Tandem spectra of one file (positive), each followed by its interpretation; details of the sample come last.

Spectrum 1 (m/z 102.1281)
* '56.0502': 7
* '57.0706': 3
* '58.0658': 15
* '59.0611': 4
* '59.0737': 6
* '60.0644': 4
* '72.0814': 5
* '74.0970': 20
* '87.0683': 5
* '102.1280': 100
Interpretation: [M+H]+ of C6H15N; best candidate, uncertain: Triethylamine, CCN(CC)CC. Confidence 0.58. Retention time: 631 s.
Ranked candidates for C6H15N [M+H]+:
Triethylamine, CCN(CC)CC: 0.58
N,N-dimethylbutylamine, CCCCN(C)C: 0.04
hexylamine, CCCCCCN: 0.03
not listed: 0.35
Assigned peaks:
102.1280 = C6H16N+ precursor
74.0970 = C4H12N+ (loss of C2H4)
72.0814 = C4H10N+ (loss of C2H6)
58.0658 = C3H8N+ (loss of C3H8)
57.0706 = C4H9+ (loss of C2H7N)

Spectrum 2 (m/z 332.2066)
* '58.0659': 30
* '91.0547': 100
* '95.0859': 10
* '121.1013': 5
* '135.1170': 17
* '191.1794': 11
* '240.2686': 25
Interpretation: Candidate ion formulas, none certain: C16H30NO6+ (score 0.85, explains 74%). Assuming C16H30NO6+: fragments: 191.1794 C14H23+, 135.1170 C10H15+, 121.1013 C9H13+, 95.0859 C7H11+, 91.0547 C7H7+, 58.0659 C3H8N+. Retention time: 631 s.

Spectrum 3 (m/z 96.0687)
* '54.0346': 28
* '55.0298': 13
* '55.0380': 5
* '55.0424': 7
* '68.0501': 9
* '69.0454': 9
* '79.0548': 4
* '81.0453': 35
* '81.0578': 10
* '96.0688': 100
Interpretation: Fragments with one fitting formula: 81.0453 C4H5N2+, 69.0454 C3H5N2+, 68.0501 C4H6N+, 55.0298 C2H3N2+, 54.0346 C3H4N+. Retention time: 632 s.

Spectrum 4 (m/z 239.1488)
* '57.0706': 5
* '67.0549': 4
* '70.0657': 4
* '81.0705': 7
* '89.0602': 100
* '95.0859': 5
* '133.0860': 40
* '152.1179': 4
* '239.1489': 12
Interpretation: Likely pentaethylene glycol, OCCOCCOCCOCCOCCO (C10H22O6, [M+H]+). Class: Organooxygen compounds. Confidence 0.88. Retention time: 633 s.
Ranked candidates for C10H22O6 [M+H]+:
pentaethylene glycol, OCCOCCOCCOCCOCCO: 0.88
not listed: 0.12
Assigned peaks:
239.1489 = C10H23O6+ precursor
133.0860 = C6H13O3+ (*CCOCCOCCO)
95.0859 = C7H11+ (loss of C3H12O6)
89.0602 = C4H9O2+ (*CCOCCO)
81.0705 = C6H9+ (loss of C4H14O6)
67.0549 = C5H7+ (loss of C5H16O6)
57.0706 = C4H9+ (loss of C6H14O6)

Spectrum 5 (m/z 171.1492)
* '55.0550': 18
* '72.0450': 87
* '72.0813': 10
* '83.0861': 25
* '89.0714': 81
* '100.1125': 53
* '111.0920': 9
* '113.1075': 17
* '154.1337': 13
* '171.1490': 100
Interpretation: Ion C9H19N2O+, likely [M+H]+ of C9H18N2O; structure open. Confidence 0.76. Retention time: 633 s.
Assigned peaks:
171.1490 = C9H19N2O+ precursor
113.1075 = C6H13N2+ (loss of C3H6O)
111.0920 = C6H11N2+ (loss of C3H8O)
100.1125 = C6H14N+ (loss of C3H5NO)
89.0714 = C3H9N2O+ (loss of C6H10)
83.0861 = C6H11+ (loss of C3H8N2O)
72.0813 = C4H10N+ (loss of C5H9NO)
72.0450 = C3H6NO+ (loss of C6H13N)
55.0550 = C4H7+ (loss of C5H12N2O)

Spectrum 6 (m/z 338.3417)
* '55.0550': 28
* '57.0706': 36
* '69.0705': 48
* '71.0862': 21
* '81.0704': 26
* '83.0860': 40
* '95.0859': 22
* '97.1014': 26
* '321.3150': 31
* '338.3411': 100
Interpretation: Ion C22H44NO+, likely [M+H]+ of C22H43NO; structure open. Class: Fatty Acyls. Confidence 0.93. Retention time: 634 s.
Assigned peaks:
338.3411 = C22H44NO+ precursor
321.3150 = C22H41O+ (loss of NH3)
97.1014 = C7H13+
95.0859 = C7H11+
83.0860 = C6H11+
81.0704 = C6H9+
71.0862 = C5H11+
69.0705 = C5H9+
57.0706 = C4H9+
55.0550 = C4H7+

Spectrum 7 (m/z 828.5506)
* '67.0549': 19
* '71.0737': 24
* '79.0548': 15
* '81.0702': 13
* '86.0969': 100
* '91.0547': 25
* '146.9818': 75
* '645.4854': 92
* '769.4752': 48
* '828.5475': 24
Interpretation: Ion C46H80NNaO8P+, likely [M+Na]+ of C46H80NO8P; structure open. Class: Glycerophospholipids. Confidence 0.81. Retention time: 634 s.
Assigned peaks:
828.5475 = C46H80NNaO8P+ precursor
146.9818 = C2H5NaO4P+
91.0547 = C7H7+
86.0969 = C5H12N+
81.0702 = C6H9+
79.0548 = C6H7+
67.0549 = C5H7+

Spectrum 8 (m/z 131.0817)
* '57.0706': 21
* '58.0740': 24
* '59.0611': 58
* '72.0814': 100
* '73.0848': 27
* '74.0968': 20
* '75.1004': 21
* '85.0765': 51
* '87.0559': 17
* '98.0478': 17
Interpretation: Ion C5H11N2O2+, likely [M+H]+ of C5H10N2O2; structure open. Confidence 0.84. Retention time: 635 s.
Assigned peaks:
87.0559 = C3H7N2O+ (loss of C2H4O)
85.0765 = C4H9N2+ (loss of CH2O2)
72.0814 = C4H10N+ (loss of CHNO2)
59.0611 = C2H7N2+ (loss of C3H4O2)
57.0706 = C4H9+ (loss of CH2N2O2)

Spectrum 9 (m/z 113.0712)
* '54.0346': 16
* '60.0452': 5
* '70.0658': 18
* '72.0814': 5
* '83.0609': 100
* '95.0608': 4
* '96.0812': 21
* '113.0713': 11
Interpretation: Ion C5H9N2O+, likely [M+H]+ of C5H8N2O; structure open. Confidence 0.76. Retention time: 635 s.
Assigned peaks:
113.0713 = C5H9N2O+ precursor
95.0608 = C5H7N2+ (loss of H2O)
83.0609 = C4H7N2+ (loss of CH2O)
70.0658 = C4H8N+ (loss of HNCO)
60.0452 = C2H6NO+ (loss of C3H3N)
54.0346 = C3H4N+ (loss of C2H5NO)

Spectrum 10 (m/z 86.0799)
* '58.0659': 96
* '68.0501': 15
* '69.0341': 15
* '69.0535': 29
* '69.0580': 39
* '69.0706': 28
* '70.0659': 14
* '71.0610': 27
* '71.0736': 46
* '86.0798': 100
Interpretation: Ion C4H9N2+, likely [M+H]+ of C4H8N2; structure open. What was isolated is the M+1 isotope of that ion. Confidence 0.80. Retention time: 635 s.

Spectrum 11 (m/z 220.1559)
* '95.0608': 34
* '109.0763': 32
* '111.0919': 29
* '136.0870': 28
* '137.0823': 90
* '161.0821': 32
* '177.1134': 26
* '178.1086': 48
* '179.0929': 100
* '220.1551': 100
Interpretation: Ion formula probably C11H18N5+. Confidence 0.52. Retention time: 637 s.
Assigned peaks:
220.1551 = C11H18N5+ precursor
178.1086 = C8H12N5+ (loss of C3H6)
161.0821 = C8H9N4+ (loss of C3H9N)
137.0823 = C6H9N4+ (loss of C5H9N)
136.0870 = C7H10N3+ (loss of C4H8N2)
111.0919 = C6H11N2+ (loss of C5H7N3)
109.0763 = C6H9N2+ (loss of C5H9N3)
95.0608 = C5H7N2+ (loss of C6H11N3)

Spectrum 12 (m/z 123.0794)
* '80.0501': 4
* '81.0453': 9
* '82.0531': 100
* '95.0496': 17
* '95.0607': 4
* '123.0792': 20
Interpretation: Neutral losses: C2H4 to 95.0496. Fragments with one fitting formula: 95.0496 C6H7O+, 81.0453 C4H5N2+. Retention time: 639 s.

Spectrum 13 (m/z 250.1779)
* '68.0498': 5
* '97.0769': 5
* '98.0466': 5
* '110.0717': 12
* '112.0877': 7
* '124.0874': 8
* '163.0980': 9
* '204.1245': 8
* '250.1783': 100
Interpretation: Ion formula probably C11H20N7+. Confidence 0.66. Retention time: 642 s.
Ranked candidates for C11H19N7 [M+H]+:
N=C1N=CCN1CCNCCC[N+]1=CCN=C1[NH-]: 0.12
CCc1nn(C)c(NCCCc2ncn[nH]2)c1N: 0.04
CC(C)(CCC(C)(C)c1ncn[nH]1)c1nn[nH]n1: 0.04
not listed: 0.80
Assigned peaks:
250.1783 = C11H20N7+ precursor
204.1245 = C10H14N5+ (loss of CH6N2)
163.0980 = C8H11N4+ (loss of C3H9N3)
124.0874 = C6H10N3+ (loss of C5H10N4)
112.0877 = C5H10N3+ (loss of C6H10N4)
110.0717 = C5H8N3+ (loss of C6H12N4)
97.0769 = C5H9N2+ (loss of C6H11N5)
68.0498 = C4H6N+ (loss of C7H14N6)

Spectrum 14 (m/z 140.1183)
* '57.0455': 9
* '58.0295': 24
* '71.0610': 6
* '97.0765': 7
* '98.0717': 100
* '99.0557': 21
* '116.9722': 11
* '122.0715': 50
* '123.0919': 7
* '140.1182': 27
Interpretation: Ion formula C7H14N3+; adduct and structure open. Retention time: 642 s.

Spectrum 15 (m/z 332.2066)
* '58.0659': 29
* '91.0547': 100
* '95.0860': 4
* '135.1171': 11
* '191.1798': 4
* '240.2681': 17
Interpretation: Candidate ion formulas, none certain: C16H30NO6+ (score 0.82, explains 69%). Assuming C16H30NO6+: assigned ions: 191.1798 C14H23+, 135.1171 C10H15+, 95.0860 C7H11+, 91.0547 C7H7+, 58.0659 C3H8N+. Retention time: 645 s.

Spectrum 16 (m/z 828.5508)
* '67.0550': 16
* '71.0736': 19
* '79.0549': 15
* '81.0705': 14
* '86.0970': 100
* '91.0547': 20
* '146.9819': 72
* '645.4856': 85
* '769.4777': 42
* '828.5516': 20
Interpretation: Ion C46H80NNaO8P+, likely [M+Na]+ of C46H80NO8P; structure open. Confidence 0.81. Retention time: 646 s.
Assigned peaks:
828.5516 = C46H80NNaO8P+ precursor
769.4777 = C43H71NaO8P+ (loss of C3H9N)
146.9819 = C2H5NaO4P+
91.0547 = C7H7+
86.0970 = C5H12N+
81.0705 = C6H9+
79.0549 = C6H7+
67.0550 = C5H7+

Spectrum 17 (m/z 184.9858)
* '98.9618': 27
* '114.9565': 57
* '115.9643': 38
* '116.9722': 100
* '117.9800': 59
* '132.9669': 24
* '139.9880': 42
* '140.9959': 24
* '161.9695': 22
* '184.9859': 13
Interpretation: Likely inorganic or metal-containing ion. Confidence 0.80. Retention time: 647 s.

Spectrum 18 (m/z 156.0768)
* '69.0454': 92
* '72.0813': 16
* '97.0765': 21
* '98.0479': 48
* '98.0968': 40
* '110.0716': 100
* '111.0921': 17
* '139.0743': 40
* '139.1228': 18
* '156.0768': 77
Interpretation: Ion C6H10N3O2+, likely [M+H]+ of C6H9N3O2; structure open. Confidence 0.85. Retention time: 651 s.
Ranked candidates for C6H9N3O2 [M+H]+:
histidine, NC(Cc1c[nH]cn1)C(=O)O: 0.13
3-(1-Pyrazolyl)-alanine, NC(Cn1cccn1)C(=O)O: 0.07
2-(pyrazol-1-ylamino)propanoic acid, CC(Nn1cccn1)C(=O)O: 0.07
not listed: 0.73
Assigned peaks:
156.0768 = C6H10N3O2+ precursor
139.0743 = C6H9N3O+•
110.0716 = C5H8N3+ (loss of CH2O2)
97.0765 = C5H9N2+ (loss of CHNO2)
72.0813 = C4H10N+ (loss of C2N2O2)
69.0454 = C3H5N2+ (loss of C3H5NO2)

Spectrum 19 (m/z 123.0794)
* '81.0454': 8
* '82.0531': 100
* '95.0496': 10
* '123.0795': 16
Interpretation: Fragments with one fitting formula: 95.0496 C6H7O+, 81.0454 C4H5N2+. Retention time: 651 s.

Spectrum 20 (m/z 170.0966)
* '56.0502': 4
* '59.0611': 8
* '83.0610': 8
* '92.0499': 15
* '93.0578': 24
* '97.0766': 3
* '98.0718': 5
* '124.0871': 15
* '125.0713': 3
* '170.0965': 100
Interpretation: Ion formula C12H12N+; adduct and structure open. Retention time: 652 s.

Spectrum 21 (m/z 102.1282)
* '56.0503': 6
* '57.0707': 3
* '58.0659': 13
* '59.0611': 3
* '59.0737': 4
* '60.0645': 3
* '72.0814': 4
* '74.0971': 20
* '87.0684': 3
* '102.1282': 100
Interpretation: [M+H]+ of C6H15N; best candidate, uncertain: Triethylamine, CCN(CC)CC. Class: Organonitrogen compounds. Confidence 0.59. Retention time: 653 s.
Ranked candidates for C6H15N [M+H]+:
Triethylamine, CCN(CC)CC: 0.59
N,N-dimethylbutylamine, CCCCN(C)C: 0.04
hexylamine, CCCCCCN: 0.03
not listed: 0.34
Assigned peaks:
102.1282 = C6H16N+ precursor
74.0971 = C4H12N+ (loss of C2H4)
72.0814 = C4H10N+ (loss of C2H6)
58.0659 = C3H8N+ (loss of C3H8)
57.0707 = C4H9+ (loss of C2H7N)

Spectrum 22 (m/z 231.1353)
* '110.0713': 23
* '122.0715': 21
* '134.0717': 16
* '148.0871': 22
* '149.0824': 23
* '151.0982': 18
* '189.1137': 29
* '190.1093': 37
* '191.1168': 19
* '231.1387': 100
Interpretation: Candidate ion formulas, none certain: C11H15N6+ (score 0.75, explains 96%). Assuming C11H15N6+: main product ions: 190.1093 C9H12N5+, 189.1137 C10H13N4+, 151.0982 C7H11N4+, 149.0824 C7H9N4+, 148.0871 C8H10N3+, 134.0717 C7H8N3+, 122.0715 C6H8N3+, 110.0713 C5H8N3+. Retention time: 653 s.

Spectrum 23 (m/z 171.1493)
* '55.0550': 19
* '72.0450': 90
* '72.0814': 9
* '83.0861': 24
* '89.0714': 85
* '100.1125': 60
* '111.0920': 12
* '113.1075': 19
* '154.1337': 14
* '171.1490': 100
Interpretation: Ion C9H19N2O+, likely [M+H]+ of C9H18N2O; structure open. Confidence 0.76. Retention time: 655 s.
Assigned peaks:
171.1490 = C9H19N2O+ precursor
113.1075 = C6H13N2+ (loss of C3H6O)
111.0920 = C6H11N2+ (loss of C3H8O)
100.1125 = C6H14N+ (loss of C3H5NO)
89.0714 = C3H9N2O+ (loss of C6H10)
83.0861 = C6H11+ (loss of C3H8N2O)
72.0814 = C4H10N+ (loss of C5H9NO)
72.0450 = C3H6NO+ (loss of C6H13N)
55.0550 = C4H7+ (loss of C5H12N2O)

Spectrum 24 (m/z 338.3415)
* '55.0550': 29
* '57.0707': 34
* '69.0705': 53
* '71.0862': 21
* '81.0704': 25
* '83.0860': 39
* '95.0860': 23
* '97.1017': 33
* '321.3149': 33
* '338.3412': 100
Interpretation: Ion C22H44NO+, likely [M+H]+ of C22H43NO; structure open. Class: Fatty Acyls. Confidence 0.92. Retention time: 656 s.
Assigned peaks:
338.3412 = C22H44NO+ precursor
321.3149 = C22H41O+ (loss of NH3)
97.1017 = C7H13+
95.0860 = C7H11+
83.0860 = C6H11+
81.0704 = C6H9+
71.0862 = C5H11+
69.0705 = C5H9+
57.0707 = C4H9+
55.0550 = C4H7+

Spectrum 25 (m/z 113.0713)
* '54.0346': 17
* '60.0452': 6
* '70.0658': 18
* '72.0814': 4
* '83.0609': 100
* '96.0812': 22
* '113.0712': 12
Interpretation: Ion C5H9N2O+, likely [M+H]+ of C5H8N2O; structure open. Confidence 0.76. Retention time: 657 s.
Assigned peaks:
113.0712 = C5H9N2O+ precursor
83.0609 = C4H7N2+ (loss of CH2O)
70.0658 = C4H8N+ (loss of HNCO)
60.0452 = C2H6NO+ (loss of C3H3N)
54.0346 = C3H4N+ (loss of C2H5NO)

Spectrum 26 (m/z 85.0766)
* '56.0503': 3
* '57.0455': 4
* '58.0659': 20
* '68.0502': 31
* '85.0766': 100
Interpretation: Ion C4H9N2+, likely [M+H]+ of C4H8N2; structure open. Confidence 0.71. Retention time: 658 s.
Ranked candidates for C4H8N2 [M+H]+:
4-aminobutanenitrile, N#CCCCN: 0.11
2-methylpropane-1,3-diimine, CC(C=N)C=N: 0.04
not listed: 0.85
Assigned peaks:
85.0766 = C4H9N2+ precursor
68.0502 = C4H6N+ (loss of NH3)
58.0659 = C3H8N+ (loss of HCN)
57.0455 = C2H5N2+ (loss of C2H4)
56.0503 = C3H6N+ (loss of CH3N)

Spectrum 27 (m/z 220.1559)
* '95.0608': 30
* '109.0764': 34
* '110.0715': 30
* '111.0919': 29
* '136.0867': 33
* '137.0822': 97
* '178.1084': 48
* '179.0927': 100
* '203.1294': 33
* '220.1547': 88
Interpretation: Neutral losses: NH3 to 203.1294, C3H6 to 178.1084. Fragments with one fitting formula: 136.0867 C7H10N3+, 111.0919 C6H11N2+, 110.0715 C5H8N3+, 109.0764 C6H9N2+, 95.0608 C5H7N2+. Commonly read as 110.0715 (histidine immonium), though other structures fit. Retention time: 659 s.

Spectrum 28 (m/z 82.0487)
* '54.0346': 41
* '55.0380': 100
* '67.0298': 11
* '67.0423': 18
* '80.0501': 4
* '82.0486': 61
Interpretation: Neutral losses: HCN to 55.0380. Retention time: 659 s.

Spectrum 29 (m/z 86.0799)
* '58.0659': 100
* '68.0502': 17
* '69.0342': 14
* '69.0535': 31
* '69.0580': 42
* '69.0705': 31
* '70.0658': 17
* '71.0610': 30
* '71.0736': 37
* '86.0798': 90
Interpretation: Neutral losses: NH3 to 69.0535. Retention time: 660 s.

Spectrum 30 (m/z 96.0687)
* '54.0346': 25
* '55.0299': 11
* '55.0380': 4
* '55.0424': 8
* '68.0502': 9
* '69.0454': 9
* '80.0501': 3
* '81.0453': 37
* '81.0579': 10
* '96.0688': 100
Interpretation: Fragments with one fitting formula: 81.0453 C4H5N2+, 80.0501 C5H6N+, 69.0454 C3H5N2+, 68.0502 C4H6N+, 55.0299 C2H3N2+, 54.0346 C3H4N+. Retention time: 660 s.

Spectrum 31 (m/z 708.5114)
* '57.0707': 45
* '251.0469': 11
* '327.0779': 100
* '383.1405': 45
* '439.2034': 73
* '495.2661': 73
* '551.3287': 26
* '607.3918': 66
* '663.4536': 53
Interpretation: Neutral losses: C2H7N to 663.4536. Fragments with one fitting formula: 57.0707 C4H9+. Retention time: 661 s.

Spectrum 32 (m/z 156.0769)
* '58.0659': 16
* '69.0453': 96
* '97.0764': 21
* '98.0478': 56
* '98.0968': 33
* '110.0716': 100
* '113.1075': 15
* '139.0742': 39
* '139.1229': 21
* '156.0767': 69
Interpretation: Ion C6H10N3O2+, likely [M+H]+ of C6H9N3O2; structure open. Confidence 0.85. Retention time: 663 s.
Ranked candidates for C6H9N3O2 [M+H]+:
histidine, NC(Cc1c[nH]cn1)C(=O)O: 0.13
3-(1-Pyrazolyl)-alanine, NC(Cn1cccn1)C(=O)O: 0.07
2-(pyrazol-1-ylamino)propanoic acid, CC(Nn1cccn1)C(=O)O: 0.07
not listed: 0.73
Assigned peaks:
156.0767 = C6H10N3O2+ precursor
139.0742 = C6H9N3O+•
110.0716 = C5H8N3+ (loss of CH2O2)
97.0764 = C5H9N2+ (loss of CHNO2)
69.0453 = C3H5N2+ (loss of C3H5NO2)
58.0659 = C3H8N+ (loss of C3H2N2O2)

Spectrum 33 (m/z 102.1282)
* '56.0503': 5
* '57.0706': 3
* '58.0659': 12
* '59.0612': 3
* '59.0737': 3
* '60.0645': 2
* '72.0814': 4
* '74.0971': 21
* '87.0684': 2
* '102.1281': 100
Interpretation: Likely Triethylamine, CCN(CC)CC (C6H15N, [M+H]+). Class: Organonitrogen compounds. Confidence 0.75. Retention time: 663 s.
Ranked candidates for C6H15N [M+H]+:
Triethylamine, CCN(CC)CC: 0.75
not listed: 0.25
Assigned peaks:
102.1281 = C6H16N+ precursor
74.0971 = C4H12N+ (loss of C2H4)
72.0814 = C4H10N+ (loss of C2H6)
58.0659 = C3H8N+ (loss of C3H8)
57.0706 = C4H9+ (loss of C2H7N)

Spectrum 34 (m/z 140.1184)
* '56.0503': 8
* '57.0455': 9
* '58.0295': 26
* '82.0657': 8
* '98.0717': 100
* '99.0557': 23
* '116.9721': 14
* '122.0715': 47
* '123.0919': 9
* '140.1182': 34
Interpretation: Ion formula C7H14N3+; adduct and structure open. Retention time: 665 s.

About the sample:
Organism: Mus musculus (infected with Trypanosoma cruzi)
Instrument: Q Exactive
Sample: extract: methanol (100%); method: polar C18, positive mode, Q Exactive; material: blood plasma; latitude and longitude as deposited: 35.19 N, 97.44 W; health: acute Chagas disease; treatment: benznidazole
Title: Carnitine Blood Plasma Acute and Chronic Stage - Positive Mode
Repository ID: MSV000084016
